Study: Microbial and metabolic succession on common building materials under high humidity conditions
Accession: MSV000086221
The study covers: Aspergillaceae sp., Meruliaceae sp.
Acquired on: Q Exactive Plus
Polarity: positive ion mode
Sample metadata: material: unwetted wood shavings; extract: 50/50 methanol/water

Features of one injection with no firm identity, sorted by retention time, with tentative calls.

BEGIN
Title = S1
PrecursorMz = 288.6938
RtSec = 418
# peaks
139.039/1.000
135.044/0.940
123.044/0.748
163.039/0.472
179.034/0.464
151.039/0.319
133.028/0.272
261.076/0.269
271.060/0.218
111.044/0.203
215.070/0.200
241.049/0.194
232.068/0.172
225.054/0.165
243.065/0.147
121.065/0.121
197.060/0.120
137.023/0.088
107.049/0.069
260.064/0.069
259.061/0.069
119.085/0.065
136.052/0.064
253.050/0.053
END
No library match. No formula scored well.

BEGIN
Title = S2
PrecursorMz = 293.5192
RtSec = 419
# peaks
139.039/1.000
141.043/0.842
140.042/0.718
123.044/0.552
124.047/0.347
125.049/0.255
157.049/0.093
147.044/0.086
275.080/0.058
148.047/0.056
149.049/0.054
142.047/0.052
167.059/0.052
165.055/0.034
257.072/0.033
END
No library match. No formula scored well.

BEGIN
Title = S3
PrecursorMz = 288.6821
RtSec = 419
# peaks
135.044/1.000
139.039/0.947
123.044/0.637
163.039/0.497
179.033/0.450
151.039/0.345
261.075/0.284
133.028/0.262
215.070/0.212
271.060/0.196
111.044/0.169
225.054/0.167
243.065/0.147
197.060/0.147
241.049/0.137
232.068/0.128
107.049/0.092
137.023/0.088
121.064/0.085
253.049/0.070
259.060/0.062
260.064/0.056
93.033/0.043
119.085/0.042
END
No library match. No formula scored well.
